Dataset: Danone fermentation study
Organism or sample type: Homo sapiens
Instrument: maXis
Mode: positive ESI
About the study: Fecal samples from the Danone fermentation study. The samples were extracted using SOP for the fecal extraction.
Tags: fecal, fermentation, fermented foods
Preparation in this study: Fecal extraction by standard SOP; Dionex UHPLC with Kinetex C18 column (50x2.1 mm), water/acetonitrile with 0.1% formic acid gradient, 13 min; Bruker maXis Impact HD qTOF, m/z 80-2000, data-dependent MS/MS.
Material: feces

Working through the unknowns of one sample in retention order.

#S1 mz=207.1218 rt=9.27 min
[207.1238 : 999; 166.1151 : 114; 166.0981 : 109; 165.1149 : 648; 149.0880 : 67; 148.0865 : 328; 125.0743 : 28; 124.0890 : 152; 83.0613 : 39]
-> Ion C10H15N4O+, likely [M+H]+ of C10H14N4O; structure open.

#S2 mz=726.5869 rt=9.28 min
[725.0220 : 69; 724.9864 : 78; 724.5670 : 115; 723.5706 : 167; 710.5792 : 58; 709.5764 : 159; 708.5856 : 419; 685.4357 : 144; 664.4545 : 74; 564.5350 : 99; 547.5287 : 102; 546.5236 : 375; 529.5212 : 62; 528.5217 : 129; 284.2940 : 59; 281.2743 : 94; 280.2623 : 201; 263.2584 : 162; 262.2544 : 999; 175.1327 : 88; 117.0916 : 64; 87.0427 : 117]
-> Ion formula C42H80NO8+; adduct and structure open. This scan alone may not settle the call.

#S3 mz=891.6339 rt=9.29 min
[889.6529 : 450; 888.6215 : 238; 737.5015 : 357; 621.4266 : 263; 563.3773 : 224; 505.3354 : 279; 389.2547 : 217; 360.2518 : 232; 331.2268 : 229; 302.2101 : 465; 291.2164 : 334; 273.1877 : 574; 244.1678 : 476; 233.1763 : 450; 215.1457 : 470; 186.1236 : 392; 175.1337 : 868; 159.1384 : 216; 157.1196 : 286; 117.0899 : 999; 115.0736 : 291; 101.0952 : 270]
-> Fragments with one fitting formula: 159.1384 C9H19O2+. No confident formula. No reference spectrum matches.

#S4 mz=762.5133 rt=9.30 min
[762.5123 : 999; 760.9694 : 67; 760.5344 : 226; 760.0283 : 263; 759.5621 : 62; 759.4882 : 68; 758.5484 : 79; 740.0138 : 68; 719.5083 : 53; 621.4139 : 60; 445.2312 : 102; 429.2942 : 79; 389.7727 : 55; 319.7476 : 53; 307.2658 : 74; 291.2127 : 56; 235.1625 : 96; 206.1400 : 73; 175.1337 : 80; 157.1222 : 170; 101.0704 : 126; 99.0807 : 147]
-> Mass differences fit HNCO to 719.5083. Fragments with one fitting formula: 157.1222 C9H17O2+, 101.0704 C4H9N2O+, 99.0807 C6H11O+. No confident formula. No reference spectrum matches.

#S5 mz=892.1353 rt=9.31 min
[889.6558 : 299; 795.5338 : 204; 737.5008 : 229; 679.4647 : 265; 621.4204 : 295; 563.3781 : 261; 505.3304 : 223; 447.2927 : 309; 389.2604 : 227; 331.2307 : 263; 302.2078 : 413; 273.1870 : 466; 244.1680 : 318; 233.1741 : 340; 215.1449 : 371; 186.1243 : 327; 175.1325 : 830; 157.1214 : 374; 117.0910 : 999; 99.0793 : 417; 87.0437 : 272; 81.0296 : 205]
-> Fragments with one fitting formula: 117.0910 C6H13O2+, 87.0437 C4H7O2+. No confident formula. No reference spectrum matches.

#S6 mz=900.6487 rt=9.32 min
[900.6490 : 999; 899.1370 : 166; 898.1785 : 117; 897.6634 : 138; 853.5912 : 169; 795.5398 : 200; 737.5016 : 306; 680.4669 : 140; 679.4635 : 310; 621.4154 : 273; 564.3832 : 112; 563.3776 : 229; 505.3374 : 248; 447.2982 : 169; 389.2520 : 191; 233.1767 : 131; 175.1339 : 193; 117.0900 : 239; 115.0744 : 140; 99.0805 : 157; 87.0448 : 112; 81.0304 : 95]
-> Fragments with one fitting formula: 99.0805 C6H11O+, 87.0448 C4H7O2+. No confident formula. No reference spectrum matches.

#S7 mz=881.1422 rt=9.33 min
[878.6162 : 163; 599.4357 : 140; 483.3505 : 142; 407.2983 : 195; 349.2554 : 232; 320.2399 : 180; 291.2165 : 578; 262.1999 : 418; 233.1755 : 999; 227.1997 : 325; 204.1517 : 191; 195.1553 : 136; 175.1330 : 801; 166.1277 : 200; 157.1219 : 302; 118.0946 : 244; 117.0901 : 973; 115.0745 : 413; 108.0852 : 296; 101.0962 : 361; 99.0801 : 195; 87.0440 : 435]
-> Fragments with one fitting formula: 101.0962 C6H13O+, 87.0440 C4H7O2+. No confident formula. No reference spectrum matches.

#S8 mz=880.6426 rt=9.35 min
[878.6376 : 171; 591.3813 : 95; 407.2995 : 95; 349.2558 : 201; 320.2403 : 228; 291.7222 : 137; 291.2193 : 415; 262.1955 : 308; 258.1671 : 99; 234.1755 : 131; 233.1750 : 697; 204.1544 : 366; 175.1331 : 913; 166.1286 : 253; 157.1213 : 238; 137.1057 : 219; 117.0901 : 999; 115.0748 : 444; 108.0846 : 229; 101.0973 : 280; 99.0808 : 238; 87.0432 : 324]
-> Fragments with one fitting formula: 99.0808 C6H11O+, 87.0432 C4H7O2+. No confident formula. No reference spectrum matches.

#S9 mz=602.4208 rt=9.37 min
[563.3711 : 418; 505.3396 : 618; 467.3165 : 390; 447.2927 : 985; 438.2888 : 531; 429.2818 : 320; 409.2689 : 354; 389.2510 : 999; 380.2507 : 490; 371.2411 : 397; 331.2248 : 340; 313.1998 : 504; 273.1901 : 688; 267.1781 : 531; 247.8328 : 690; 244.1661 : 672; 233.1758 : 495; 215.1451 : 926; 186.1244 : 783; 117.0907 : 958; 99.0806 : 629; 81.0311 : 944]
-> Fragments with one fitting formula: 99.0806 C6H11O+. No confident formula. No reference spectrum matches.

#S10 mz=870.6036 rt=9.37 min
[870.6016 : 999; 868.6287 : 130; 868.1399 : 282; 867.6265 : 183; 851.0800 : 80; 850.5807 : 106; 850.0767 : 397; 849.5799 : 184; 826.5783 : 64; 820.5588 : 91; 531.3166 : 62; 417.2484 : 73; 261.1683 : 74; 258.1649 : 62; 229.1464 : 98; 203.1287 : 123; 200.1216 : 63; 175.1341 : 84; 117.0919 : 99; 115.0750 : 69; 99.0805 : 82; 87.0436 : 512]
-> Fragments with one fitting formula: 99.0805 C6H11O+, 87.0436 C4H7O2+. No confident formula. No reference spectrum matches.

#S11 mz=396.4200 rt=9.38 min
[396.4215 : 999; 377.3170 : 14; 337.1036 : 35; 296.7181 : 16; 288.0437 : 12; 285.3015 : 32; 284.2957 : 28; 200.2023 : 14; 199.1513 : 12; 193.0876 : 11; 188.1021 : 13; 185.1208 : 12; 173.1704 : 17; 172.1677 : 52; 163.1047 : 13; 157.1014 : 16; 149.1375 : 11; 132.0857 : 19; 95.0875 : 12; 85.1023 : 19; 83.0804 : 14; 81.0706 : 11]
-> Best ion formula, uncertain: C26H54NO+.

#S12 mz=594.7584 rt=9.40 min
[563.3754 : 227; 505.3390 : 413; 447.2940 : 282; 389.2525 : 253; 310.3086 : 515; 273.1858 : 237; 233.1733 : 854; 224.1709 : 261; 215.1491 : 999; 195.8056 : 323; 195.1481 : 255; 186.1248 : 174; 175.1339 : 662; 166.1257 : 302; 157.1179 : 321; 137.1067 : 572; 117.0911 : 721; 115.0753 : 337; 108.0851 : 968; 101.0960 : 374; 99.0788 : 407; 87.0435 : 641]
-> Fragments with one fitting formula: 137.1067 C8H13N2+, 117.0911 C6H13O2+, 87.0435 C4H7O2+. No confident formula. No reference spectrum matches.

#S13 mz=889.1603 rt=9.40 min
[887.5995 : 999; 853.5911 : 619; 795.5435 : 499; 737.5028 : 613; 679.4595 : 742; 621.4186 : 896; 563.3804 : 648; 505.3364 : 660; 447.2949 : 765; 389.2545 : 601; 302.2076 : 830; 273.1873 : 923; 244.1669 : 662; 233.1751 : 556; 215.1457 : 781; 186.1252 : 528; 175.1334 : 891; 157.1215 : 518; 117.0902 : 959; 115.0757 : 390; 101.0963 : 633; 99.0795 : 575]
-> Fragments with one fitting formula: 115.0757 C6H11O2+, 101.0963 C6H13O+. No confident formula. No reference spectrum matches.

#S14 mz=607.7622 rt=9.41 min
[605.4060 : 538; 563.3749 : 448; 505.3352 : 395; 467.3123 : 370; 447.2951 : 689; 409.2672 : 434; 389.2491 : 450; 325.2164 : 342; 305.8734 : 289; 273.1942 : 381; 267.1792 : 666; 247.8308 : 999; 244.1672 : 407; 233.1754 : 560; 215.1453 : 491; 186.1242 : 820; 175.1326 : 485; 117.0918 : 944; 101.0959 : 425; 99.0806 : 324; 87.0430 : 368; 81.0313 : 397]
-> Fragments with one fitting formula: 117.0918 C6H13O2+, 99.0806 C6H11O+. No confident formula. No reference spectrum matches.

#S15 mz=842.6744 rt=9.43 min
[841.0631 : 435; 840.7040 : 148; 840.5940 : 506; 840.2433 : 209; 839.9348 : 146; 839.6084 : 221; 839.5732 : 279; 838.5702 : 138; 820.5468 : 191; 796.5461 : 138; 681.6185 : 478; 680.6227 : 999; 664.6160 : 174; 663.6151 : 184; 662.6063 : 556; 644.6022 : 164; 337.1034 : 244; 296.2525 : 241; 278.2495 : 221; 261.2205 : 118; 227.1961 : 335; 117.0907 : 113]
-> Best ion formula, uncertain: C48H92NO10+. This scan alone may not settle the call.

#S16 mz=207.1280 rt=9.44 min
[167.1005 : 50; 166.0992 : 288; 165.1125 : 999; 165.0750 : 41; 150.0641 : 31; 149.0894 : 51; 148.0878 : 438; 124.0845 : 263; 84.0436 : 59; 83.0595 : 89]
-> No confident formula. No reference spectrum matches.

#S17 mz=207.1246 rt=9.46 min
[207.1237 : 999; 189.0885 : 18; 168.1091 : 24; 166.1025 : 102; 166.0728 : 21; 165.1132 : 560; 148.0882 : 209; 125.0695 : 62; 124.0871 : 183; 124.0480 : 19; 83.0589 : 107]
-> Ion C10H15N4O+, likely [M+H]+ of C10H14N4O; structure open. This scan alone may not settle the call. (p = 0.86).
Peak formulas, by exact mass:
- 207.1237 C10H15N4O+ precursor
- 165.1132 C8H13N4+ (loss of C2H2O)
- 124.0871 C6H10N3+ (loss of C4H5NO)

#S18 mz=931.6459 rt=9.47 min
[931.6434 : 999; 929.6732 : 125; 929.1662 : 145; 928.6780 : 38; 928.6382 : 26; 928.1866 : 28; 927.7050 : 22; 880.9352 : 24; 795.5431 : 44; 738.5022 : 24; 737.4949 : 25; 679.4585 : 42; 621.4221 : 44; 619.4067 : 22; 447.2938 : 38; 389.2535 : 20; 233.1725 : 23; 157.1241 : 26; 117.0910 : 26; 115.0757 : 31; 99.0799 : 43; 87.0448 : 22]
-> Fragments with one fitting formula: 117.0910 C6H13O2+, 115.0757 C6H11O2+, 87.0448 C4H7O2+. No confident formula. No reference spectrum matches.

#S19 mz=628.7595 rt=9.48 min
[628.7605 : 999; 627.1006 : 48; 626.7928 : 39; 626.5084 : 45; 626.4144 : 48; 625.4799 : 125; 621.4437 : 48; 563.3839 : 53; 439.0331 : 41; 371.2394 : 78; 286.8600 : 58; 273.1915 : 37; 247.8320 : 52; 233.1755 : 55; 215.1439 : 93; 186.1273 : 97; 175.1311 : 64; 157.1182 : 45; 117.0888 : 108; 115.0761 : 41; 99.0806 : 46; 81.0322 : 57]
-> Reads as inorganic or metal-containing ion. This scan alone may not settle the call. (p = 0.75)

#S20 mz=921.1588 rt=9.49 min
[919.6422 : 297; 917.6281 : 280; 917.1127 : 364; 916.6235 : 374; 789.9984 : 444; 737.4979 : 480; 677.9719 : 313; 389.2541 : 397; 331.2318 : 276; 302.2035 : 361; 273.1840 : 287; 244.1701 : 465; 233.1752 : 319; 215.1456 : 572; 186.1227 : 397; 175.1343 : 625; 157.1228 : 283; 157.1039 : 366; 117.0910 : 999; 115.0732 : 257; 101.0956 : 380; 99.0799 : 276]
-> Fragments with one fitting formula: 157.1228 C9H17O2+, 117.0910 C6H13O2+. No confident formula. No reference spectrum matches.

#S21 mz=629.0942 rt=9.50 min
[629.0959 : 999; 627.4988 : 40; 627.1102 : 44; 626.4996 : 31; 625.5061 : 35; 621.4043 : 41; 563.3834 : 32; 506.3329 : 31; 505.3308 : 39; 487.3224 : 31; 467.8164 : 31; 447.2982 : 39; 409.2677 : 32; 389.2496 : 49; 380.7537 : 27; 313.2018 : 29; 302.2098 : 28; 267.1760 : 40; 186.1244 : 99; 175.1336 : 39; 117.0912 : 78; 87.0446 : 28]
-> Fragments with one fitting formula: 117.0912 C6H13O2+, 87.0446 C4H7O2+. No confident formula. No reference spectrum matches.

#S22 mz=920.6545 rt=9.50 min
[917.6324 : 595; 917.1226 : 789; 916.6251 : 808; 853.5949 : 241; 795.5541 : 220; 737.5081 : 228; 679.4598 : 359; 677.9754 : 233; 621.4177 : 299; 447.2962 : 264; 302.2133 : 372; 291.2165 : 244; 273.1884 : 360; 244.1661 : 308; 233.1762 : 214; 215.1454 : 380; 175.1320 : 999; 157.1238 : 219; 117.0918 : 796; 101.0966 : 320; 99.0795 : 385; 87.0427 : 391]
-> Fragments with one fitting formula: 117.0918 C6H13O2+, 101.0966 C6H13O+. No confident formula. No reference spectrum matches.
